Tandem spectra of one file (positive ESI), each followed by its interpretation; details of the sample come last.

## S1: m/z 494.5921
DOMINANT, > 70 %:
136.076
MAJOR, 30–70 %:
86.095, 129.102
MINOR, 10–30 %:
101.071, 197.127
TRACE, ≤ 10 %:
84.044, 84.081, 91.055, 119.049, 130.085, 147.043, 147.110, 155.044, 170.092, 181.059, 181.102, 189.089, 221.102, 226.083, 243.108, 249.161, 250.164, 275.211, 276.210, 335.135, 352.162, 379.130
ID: Low-mass fragments fit 170.092 C7H12N3O2+, 136.076 C8H10NO+, 129.102 C6H13N2O+, 119.049 C8H7O+, 101.071 C4H9N2O+, 84.081 C5H10N+, 84.044 C4H6NO+. Commonly read as 136.076 (tyrosine immonium), though other structures fit. Formula: undetermined. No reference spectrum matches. Observed at 3.0 min.

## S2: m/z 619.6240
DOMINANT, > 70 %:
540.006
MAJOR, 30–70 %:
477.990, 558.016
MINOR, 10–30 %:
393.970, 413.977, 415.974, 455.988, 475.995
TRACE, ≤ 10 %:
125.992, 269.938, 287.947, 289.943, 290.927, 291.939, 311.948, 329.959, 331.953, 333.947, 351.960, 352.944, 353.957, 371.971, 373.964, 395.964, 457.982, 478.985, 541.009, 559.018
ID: Likely inorganic or metal-containing ion. Observed at 3.3 min.

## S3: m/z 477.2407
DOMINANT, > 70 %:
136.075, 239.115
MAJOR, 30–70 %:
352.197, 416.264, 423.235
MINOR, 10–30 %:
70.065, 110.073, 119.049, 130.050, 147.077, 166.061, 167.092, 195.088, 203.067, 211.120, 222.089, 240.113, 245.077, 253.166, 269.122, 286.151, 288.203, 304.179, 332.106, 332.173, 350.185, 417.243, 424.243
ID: Low-mass fragments fit 167.092 C7H11N4O+, 147.077 C5H11N2O3+, 136.075 C8H10NO+, 70.065 C4H8N+. Commonly read as 136.075 (tyrosine immonium), though other structures fit. Formula: undetermined. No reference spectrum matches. Observed at 3.5 min.

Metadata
Species: Homo sapiens
Mass spectrometer: maXis
Run details: material: blood plasma; extract: ethanol-water (9:1); method: C18 reverse phase, positive ESI, Bruker maXis Impact HD; clinical group: AIDS
Title: U19 - HNRC Plasma HIV and Depression - Updated Project - ReDU
